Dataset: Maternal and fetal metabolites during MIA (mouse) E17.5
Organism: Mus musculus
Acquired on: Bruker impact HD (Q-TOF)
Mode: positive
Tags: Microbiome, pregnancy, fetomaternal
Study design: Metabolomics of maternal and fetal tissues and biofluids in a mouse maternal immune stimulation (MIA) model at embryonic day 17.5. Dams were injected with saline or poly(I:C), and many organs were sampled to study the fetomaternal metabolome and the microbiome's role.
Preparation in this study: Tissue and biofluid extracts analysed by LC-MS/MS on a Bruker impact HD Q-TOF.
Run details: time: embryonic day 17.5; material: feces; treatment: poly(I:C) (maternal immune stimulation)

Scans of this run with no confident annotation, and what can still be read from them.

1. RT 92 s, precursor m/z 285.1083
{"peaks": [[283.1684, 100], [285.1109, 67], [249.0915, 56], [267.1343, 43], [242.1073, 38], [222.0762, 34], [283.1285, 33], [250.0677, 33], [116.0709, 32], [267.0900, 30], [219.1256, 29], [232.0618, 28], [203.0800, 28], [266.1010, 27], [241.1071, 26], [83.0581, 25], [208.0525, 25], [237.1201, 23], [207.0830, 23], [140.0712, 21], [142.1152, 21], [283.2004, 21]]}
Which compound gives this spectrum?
Best ion formula, uncertain: C12H17N2O6+. A better scan would help confirm this.

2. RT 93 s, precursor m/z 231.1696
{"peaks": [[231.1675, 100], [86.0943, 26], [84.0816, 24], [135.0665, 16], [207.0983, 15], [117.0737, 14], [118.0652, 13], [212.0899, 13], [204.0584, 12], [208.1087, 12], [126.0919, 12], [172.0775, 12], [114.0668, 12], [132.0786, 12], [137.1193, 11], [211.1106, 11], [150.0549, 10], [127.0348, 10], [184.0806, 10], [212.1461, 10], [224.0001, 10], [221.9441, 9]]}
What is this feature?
The ion is C11H23N2O3+. A better scan would help confirm this.

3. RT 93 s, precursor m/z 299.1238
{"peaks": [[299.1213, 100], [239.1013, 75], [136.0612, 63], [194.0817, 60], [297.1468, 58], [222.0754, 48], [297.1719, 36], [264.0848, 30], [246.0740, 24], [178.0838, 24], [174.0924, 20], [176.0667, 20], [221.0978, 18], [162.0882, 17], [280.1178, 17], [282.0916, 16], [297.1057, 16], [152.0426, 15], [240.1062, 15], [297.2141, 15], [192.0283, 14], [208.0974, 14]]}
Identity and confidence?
Neutral losses: H2O + NH3 to 264.0848, C2H4O2 to 239.1013. Formula: undetermined. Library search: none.

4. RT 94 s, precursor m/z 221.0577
{"peaks": [[221.0583, 100, "C10H10ClN4+ (precursor)"], [186.0890, 33, "C10H10N4+•"], [185.0802, 21, "C10H9N4+ (HCl lost)"], [134.0598, 7], [204.0813, 5], [185.1252, 4], [108.0682, 4, "C6H8N2+•"], [199.1204, 3], [102.0537, 3], [219.0683, 2], [132.0532, 2], [212.1166, 2], [177.0964, 2], [125.0697, 2], [187.0913, 2], [137.0439, 2], [143.0271, 2], [202.0507, 2], [177.0681, 2], [202.0372, 2], [149.0218, 2], [113.1067, 2]]}
Annotation?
Best ion formula, uncertain: C10H10ClN4+. (p = 0.60)

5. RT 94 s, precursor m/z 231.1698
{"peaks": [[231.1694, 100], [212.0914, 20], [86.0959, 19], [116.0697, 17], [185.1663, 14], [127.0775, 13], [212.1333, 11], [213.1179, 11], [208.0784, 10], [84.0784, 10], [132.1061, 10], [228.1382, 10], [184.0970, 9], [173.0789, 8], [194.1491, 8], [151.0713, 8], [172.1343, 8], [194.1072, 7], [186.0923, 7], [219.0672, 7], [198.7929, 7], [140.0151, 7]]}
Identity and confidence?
Best ion formula, uncertain: C11H23N2O3+.

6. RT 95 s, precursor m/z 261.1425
{"peaks": [[261.1411, 100, "C11H21N2O5+ (precursor)"], [132.1009, 74, "C6H14NO2+ (C5H7NO3 lost)"], [86.0963, 40, "C5H12N+ (C6H9NO5 lost)"], [244.1167, 24, "C11H18NO5+ (NH3 lost)"], [130.0499, 22, "C5H8NO3+ (C6H13NO2 lost)"], [198.1070, 18], [215.1451, 14], [84.0440, 14, "C4H6NO+ (C7H15NO4 lost)"], [133.1029, 14], [243.1070, 11], [84.0786, 11], [242.0807, 10], [97.0260, 9], [136.0711, 9], [139.0805, 9], [194.0769, 8], [230.1388, 8], [150.0580, 8], [161.0716, 8], [162.0885, 8], [189.0923, 8], [209.1163, 8]]}
Annotation?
Tentatively gamma-Glutamylleucine, CC(C)CC(NC(=O)CCC(N)C(=O)O)C(=O)O or a related isomer (C11H20N2O5, [M+H]+). Class: Carboxylic acids and derivatives. (p = 0.58).
Chance of each structure for C11H20N2O5 [M+H]+: gamma-Glutamylleucine, CC(C)CC(NC(=O)CCC(N)C(=O)O)C(=O)O, p=0.30; gamma-Glu-Ile, CCC(C)C(NC(=O)CCC(N)C(=O)O)C(=O)O, p=0.25; 2-[[(4S)-4-amino-4-carboxybutanoyl]amino]hexanoic acid, CCCCC(NC(=O)CCC(N)C(=O)O)C(=O)O, p=0.06; something else, p=0.39

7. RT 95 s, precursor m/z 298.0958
{"peaks": [[136.0607, 100, "C5H6N5+ (C6H10O3S lost)"], [298.0942, 38, "C11H16N5O3S+ (precursor)"], [296.1597, 15], [137.0652, 8], [163.0480, 7], [114.0646, 7, "C4H8N3O+ (C7H8N2O2S lost)"], [296.1978, 6], [119.0345, 6, "C5H3N4+ (C6H13NO3S lost)"], [296.1176, 6], [132.0754, 6, "C4H10N3O2+ (C7H6N2OS lost)"], [283.1392, 5], [164.0913, 4], [279.1291, 4], [222.0749, 4], [146.0590, 3], [280.0698, 3], [281.0658, 3], [239.1089, 3], [255.1696, 3], [280.1198, 3], [184.0319, 3], [235.1499, 3]]}
Best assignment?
Likely formula C11H15N5O3S ([M+H]+, ion C11H16N5O3S+). (p = 0.90)

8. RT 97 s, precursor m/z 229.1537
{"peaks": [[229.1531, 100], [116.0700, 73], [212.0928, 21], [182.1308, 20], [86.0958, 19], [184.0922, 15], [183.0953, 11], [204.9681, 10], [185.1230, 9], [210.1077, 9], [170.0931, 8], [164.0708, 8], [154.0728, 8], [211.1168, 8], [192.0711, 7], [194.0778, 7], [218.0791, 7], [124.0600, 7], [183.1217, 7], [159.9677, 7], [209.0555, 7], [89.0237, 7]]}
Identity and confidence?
Best ion formula, uncertain: C11H21N2O3+.

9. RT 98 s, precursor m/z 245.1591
{"peaks": [[245.1579, 100, "C10H21N4O3+ (precursor)"], [114.0652, 76, "C4H8N3O+ (C6H13NO2 lost)"], [229.1980, 15], [115.0668, 13], [171.0288, 9], [133.0337, 9], [155.1160, 9, "C8H15N2O+ (C2H6N2O2 lost)"], [129.1322, 8], [132.1026, 8], [200.0663, 8], [204.0355, 7], [165.0513, 7], [187.1121, 6], [114.0388, 6], [217.0958, 6], [225.7858, 5], [145.8769, 5], [170.0231, 5], [105.0677, 5], [186.0566, 5], [230.0266, 4], [149.1010, 4]]}
Annotation?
Best ion formula, uncertain: C10H21N4O3+. A better scan would help confirm this. (p = 0.60)

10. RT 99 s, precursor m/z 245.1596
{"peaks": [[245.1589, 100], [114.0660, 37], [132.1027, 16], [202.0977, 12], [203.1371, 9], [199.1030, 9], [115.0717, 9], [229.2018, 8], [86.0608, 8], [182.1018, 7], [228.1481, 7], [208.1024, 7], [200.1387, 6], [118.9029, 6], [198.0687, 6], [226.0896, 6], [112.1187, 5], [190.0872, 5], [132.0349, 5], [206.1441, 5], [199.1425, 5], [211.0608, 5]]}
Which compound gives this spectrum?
Neutral losses: CH3NO to 200.1387. Formula: undetermined. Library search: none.

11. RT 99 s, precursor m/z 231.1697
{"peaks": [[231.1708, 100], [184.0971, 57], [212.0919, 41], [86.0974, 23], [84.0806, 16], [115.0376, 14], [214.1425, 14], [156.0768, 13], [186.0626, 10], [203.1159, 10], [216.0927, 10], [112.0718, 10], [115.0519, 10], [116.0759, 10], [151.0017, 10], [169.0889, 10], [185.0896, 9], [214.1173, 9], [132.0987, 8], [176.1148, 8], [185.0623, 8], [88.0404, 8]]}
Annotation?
The ion is C11H23N2O3+. A better scan would help confirm this.

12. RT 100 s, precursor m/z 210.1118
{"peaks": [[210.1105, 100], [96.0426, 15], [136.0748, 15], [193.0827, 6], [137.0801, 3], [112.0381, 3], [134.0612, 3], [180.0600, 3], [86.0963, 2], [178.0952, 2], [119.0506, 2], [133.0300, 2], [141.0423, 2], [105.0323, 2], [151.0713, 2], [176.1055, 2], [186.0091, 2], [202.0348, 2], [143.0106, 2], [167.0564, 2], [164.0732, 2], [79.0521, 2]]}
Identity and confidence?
Likely formula C11H15NO3 ([M+H]+, ion C11H16NO3+).

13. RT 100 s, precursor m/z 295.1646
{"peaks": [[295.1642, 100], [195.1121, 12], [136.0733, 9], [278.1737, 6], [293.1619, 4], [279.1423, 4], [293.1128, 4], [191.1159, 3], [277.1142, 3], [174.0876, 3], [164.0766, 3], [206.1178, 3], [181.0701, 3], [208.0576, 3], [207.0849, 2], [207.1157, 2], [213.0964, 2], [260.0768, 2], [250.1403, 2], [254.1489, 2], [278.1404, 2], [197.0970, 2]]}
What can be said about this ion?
The ion is C15H23N2O4+. A better scan would help confirm this.

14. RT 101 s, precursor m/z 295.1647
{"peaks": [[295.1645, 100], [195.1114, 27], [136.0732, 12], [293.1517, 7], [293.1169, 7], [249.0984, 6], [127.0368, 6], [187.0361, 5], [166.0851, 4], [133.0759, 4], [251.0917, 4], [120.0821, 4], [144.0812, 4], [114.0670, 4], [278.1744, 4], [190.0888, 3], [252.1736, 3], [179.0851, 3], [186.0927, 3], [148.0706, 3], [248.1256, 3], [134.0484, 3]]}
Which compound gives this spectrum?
Best ion formula, uncertain: C15H23N2O4+.

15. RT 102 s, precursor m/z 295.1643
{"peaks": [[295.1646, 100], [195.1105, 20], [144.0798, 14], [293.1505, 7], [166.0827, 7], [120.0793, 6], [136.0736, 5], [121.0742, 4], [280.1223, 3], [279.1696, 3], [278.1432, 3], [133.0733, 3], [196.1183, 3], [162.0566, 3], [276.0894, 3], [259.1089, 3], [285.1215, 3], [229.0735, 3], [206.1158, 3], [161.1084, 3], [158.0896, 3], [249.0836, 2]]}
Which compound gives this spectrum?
Best ion formula, uncertain: C15H23N2O4+.

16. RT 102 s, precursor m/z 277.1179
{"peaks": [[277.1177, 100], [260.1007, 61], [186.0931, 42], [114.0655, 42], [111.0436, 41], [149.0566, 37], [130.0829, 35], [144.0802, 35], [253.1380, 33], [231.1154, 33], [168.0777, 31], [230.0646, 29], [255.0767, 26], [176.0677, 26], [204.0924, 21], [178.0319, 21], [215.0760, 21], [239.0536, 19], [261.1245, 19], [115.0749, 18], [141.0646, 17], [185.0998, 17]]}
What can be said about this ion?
Best ion formula, uncertain: C14H17N2O4+.

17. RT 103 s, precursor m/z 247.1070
{"peaks": [[247.1082, 100, "C13H15N2O3+ (precursor)"], [156.0800, 70, "C11H10N+ (C2H5NO3 lost)"], [130.0653, 19, "C9H8N+ (C4H7NO3 lost)"], [230.0826, 17], [157.0833, 17], [188.0698, 16, "C11H10NO2+ (C2H5NO lost)"], [174.0879, 16], [129.0704, 14], [229.0978, 12], [170.0592, 11, "C11H8NO+ (C2H7NO2 lost)"], [185.0709, 8, "C11H9N2O+ (C2H6O2 lost)"], [236.0419, 8], [168.0800, 7, "C12H10N+ (CH5NO3 lost)"], [125.0985, 7], [117.0553, 7], [162.0519, 7], [202.0819, 7], [158.0623, 6], [143.0685, 6, "C7H11O3+ (C6H4N2 lost)"], [184.0423, 6], [228.1343, 6], [131.0733, 5]]}
What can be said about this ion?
Likely formula C13H14N2O3 ([M+H]+, ion C13H15N2O3+). (p = 0.79)

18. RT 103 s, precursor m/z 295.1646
{"peaks": [[295.1646, 100, "C15H23N2O4+ (precursor)"], [195.1123, 22, "C10H15N2O2+ (C5H8O2 lost)"], [144.0798, 6, "C10H10N+ (C5H13NO4 lost)"], [120.0806, 6, "C8H10N+ (C7H13NO4 lost)"], [133.0755, 3, "C8H9N2+ (C7H14O4 lost)"], [166.0861, 3, "C9H12NO2+ (C6H11NO2 lost)"], [279.0862, 2], [136.0759, 2, "C8H10NO+ (C7H13NO3 lost)"], [101.0596, 2, "C5H9O2+ (C10H14N2O2 lost)"], [206.1187, 2], [293.1508, 2], [84.0440, 1, "C4H6NO+"], [145.0866, 1], [293.1250, 1], [277.1143, 1], [141.1031, 1], [162.0544, 1, "C9H8NO2+ (C6H15NO2 lost)"], [293.0839, 1], [147.0869, 1], [189.1033, 1], [202.0926, 1], [155.1150, 1]]}
Annotation?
Likely formula C15H22N2O4 ([M+H]+, ion C15H23N2O4+). (p = 0.86)

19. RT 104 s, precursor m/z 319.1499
{"peaks": [[319.1488, 100, "C14H19N6O3+ (precursor)"], [277.1292, 66, "C13H17N4O3+ (CH2N2 lost)"], [302.1226, 20, "C14H16N5O3+ (NH3 lost)"], [278.1320, 16], [259.1180, 16, "C13H15N4O2+ (CH4N2O lost)"], [231.0765, 13, "C12H11N2O3+ (C2H8N4 lost)"], [151.0587, 7], [284.1138, 7, "C14H14N5O2+ (H2O + NH3 lost)"], [233.1372, 5, "C12H17N4O+ (C2H2N2O2 lost)"], [317.1891, 5], [317.1415, 5], [164.0645, 5], [317.1104, 4], [84.0797, 4, "C5H10N+"], [132.0453, 4], [162.0539, 4, "C9H8NO2+ (C5H11N5O lost)"], [184.0744, 4], [232.1656, 4], [300.1083, 4], [187.0790, 4], [261.1332, 4, "C13H17N4O2+ (CH2N2O lost)"], [116.0681, 3]]}
What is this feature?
Best ion formula, uncertain: C14H19N6O3+. (p = 0.77)

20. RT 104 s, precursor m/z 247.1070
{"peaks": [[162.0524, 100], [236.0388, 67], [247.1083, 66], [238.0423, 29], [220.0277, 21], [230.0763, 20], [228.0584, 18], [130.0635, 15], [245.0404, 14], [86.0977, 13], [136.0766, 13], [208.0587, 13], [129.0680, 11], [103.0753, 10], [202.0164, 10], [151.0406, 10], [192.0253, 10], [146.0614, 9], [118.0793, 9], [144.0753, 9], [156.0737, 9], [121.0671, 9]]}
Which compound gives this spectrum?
Low-mass fragments fit 103.0753 C5H11O2+. Formula: undetermined. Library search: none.

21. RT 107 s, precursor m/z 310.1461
{"peaks": [[310.1457, 100, "C16H24NO3S+ (precursor)"], [146.0257, 19, "C5H8NO2S+ (C11H16O lost)"], [308.1612, 1], [100.0213, 1, "C4H6NS+"], [147.0279, 1], [148.0239, 1], [104.9989, 1], [264.1396, 1], [292.1375, 1]]}
Annotation?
Best ion formula, uncertain: C16H24NO3S+. (p = 0.51).
Chance of each structure for C16H23NO3S [M+H]+: CCC(C)(C)c1ccc(OCC2NC(C(=O)O)CS2)cc1, p=0.16; Cc1ccc(C(C)(C)C)c(OCC2NC(C(=O)O)CS2)c1, p=0.06; something else, p=0.78

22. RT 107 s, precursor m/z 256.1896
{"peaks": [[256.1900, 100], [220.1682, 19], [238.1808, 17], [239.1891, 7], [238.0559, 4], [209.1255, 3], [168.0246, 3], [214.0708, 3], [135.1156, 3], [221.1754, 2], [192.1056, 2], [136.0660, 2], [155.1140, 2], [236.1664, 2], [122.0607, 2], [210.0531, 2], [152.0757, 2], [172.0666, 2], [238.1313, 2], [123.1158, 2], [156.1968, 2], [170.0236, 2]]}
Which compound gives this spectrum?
Likely formula C14H25NO3 ([M+H]+, ion C14H26NO3+).
